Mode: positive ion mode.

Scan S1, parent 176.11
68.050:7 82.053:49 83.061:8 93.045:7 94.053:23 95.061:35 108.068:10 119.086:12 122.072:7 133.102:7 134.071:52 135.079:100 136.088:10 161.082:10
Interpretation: Unknown. Eluted at 9.1 min.

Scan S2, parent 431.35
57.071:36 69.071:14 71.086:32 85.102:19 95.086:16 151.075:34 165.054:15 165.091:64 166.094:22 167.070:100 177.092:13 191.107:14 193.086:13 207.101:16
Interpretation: Small ions: 95.086 C7H11+, 85.102 C6H13+, 71.086 C5H11+. Eluted at 9.1 min.

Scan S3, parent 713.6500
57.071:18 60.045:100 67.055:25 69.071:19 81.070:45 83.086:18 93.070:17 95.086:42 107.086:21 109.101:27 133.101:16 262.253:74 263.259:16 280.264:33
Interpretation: Small ions: 109.101 C8H13+, 107.086 C8H11+, 95.086 C7H11+, 93.070 C7H9+, 83.086 C6H11+, 81.070 C6H9+, 69.071 C5H9+. Eluted at 9.1 min.

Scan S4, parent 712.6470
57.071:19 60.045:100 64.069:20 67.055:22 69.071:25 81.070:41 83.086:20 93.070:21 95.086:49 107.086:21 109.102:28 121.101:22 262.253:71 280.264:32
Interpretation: Small ions: 109.102 C8H13+, 107.086 C8H11+, 95.086 C7H11+, 93.070 C7H9+, 83.086 C6H11+, 81.070 C6H9+. Eluted at 9.1 min.

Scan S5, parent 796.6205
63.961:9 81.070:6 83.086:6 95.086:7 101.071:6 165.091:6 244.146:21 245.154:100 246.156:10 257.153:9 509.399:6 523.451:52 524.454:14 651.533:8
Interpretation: Small ions: 101.071 C4H9N2O+, 95.086 C7H11+, 83.086 C6H11+, 81.070 C6H9+. Eluted at 9.2 min.

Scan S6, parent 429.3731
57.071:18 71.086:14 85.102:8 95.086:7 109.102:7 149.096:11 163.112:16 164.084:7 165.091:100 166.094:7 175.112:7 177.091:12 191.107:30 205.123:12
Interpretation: Small ions: 163.112 C11H15O+, 149.096 C10H13O+, 109.102 C8H13+, 95.086 C7H11+. Eluted at 9.2 min.

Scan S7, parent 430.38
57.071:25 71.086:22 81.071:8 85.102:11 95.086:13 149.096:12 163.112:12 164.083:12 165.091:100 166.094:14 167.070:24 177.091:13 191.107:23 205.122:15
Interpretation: Small ions: 163.112 C11H15O+, 149.096 C10H13O+, 95.086 C7H11+, 85.102 C6H13+. Eluted at 9.2 min.

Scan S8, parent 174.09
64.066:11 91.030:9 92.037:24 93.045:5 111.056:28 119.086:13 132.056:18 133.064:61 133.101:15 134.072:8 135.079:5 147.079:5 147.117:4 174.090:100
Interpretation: Small ions: 132.056 C7H6N3+, 119.086 C9H11+. Eluted at 9.2 min.

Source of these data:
Organism or sample type: Euphorbiaceae
Mass spectrometer: Q-Exactive Plus
Preparation in this study: Crude EtOAc extracts of plant material; Q-Exactive Plus, data-dependent MS2, positive ionisation mode.
Sample metadata: extract: ethyl acetate; method: Q-Exactive Plus, ddMS2, positive mode; setting: New Caledonia; material: plant crude extract
Dataset: New Caledonian Euphorbiaceae part1
Repository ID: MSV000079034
